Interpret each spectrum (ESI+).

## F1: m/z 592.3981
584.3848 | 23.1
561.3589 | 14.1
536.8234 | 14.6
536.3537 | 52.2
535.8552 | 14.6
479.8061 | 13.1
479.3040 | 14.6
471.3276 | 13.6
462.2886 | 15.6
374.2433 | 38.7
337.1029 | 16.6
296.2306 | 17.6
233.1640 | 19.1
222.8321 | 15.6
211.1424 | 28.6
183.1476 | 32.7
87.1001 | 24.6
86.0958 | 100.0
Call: Losses from the precursor: CH5N to 561.3589. Fragments with one fitting formula: 86.0958 C5H12N+. Commonly read as 86.0958 (leucine or isoleucine immonium), though other structures fit. tR 10.1 min.

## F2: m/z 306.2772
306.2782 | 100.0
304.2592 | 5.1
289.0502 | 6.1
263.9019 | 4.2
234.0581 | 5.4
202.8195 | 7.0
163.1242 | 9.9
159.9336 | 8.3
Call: Tentative composition C18H37NNaO+. Another ion of the same compound would help confirm this. tR 10.2 min.

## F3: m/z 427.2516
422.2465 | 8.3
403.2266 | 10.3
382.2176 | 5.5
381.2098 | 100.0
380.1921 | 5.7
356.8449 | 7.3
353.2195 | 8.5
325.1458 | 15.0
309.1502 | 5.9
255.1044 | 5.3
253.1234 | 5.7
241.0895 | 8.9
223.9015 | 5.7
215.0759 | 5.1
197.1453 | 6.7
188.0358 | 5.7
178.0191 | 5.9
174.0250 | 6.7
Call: Tentative composition C26H35O5+. This scan alone may not settle the call. tR 10.3 min.

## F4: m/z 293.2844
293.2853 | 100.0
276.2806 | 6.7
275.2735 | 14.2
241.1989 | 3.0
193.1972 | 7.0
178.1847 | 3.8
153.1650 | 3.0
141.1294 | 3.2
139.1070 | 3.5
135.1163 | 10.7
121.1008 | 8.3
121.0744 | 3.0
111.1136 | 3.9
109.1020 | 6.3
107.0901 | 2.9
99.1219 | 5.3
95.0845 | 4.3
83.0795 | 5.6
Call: Ion formula C20H37O+; adduct and structure open. tR 10.4 min.

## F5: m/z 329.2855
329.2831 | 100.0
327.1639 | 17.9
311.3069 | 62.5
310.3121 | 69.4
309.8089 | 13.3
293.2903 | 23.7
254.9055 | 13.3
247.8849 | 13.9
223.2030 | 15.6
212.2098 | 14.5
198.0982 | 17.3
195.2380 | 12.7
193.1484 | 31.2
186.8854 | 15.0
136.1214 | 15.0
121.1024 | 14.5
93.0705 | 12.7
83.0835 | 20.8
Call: Fragments with one fitting formula: 121.1024 C9H13+, 93.0705 C7H9+. tR 10.4 min.

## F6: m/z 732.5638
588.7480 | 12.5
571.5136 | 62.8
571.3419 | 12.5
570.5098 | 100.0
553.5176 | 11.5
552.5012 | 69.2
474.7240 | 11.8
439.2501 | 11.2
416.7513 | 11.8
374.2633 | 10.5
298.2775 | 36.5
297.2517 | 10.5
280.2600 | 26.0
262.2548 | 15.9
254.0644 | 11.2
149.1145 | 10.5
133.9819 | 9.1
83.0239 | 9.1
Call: Likely the lipid HexCer 34:1;O4 (C40H77NO10, [M+H]+). tR 11.3 min.
Assigned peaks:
- 254.0644 = C11H12NO6+
- 262.2548 = C18H32N+
- 439.2501 = C20H39O10+
- 552.5012 = C34H66NO4+
- 553.5176 = C35H69O4+
- 570.5098 = C34H68NO5+

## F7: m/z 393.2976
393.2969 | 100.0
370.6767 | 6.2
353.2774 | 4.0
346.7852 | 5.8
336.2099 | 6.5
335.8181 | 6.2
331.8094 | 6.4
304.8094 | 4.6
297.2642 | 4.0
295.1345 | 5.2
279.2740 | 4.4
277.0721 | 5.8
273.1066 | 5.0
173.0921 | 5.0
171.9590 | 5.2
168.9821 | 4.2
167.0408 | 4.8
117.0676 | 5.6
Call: Tentative composition C24H41O4+. This scan alone may not settle the call. tR 11.4 min.

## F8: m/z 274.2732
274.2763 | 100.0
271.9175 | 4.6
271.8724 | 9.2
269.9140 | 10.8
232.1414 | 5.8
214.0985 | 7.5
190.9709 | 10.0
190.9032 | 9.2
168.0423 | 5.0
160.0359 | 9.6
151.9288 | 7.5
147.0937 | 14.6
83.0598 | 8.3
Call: Tentative composition C16H36NO2+. This scan alone may not settle the call. tR 12.7 min.

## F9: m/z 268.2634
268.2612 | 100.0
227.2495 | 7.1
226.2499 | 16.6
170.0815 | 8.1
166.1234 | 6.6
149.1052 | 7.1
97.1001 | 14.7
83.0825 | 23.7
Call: Tentative composition C17H34NO+. tR 12.9 min.

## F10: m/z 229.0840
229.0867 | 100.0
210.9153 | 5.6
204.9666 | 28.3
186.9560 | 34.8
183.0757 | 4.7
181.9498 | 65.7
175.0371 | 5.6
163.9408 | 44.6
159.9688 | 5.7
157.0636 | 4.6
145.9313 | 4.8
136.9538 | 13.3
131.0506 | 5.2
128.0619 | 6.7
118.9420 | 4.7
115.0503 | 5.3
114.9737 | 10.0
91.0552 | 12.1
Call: Tentative composition C14H13O3+. This scan alone may not settle the call. Much of the strong signal is not assigned to this ion. tR 15.0 min.

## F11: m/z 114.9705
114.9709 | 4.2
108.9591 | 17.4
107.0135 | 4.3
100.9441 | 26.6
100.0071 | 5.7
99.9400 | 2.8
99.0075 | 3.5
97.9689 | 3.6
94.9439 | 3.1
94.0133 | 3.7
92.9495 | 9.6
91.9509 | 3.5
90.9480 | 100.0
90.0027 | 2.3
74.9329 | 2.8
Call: Reads as inorganic or metal-containing ion. tR 15.0 min.

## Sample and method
Organism or sample type: Citrus sinensis
Mass spectrometer: maXis 4G
Study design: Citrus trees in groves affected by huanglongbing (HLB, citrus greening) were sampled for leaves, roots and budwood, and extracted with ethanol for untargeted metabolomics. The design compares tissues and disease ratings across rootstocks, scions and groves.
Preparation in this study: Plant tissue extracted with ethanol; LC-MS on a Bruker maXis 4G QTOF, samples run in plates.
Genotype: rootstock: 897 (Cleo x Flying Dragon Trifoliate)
Health: Sick
Material: Roots
Strain: Ruby Red
Hlb disease rating: 4
Study: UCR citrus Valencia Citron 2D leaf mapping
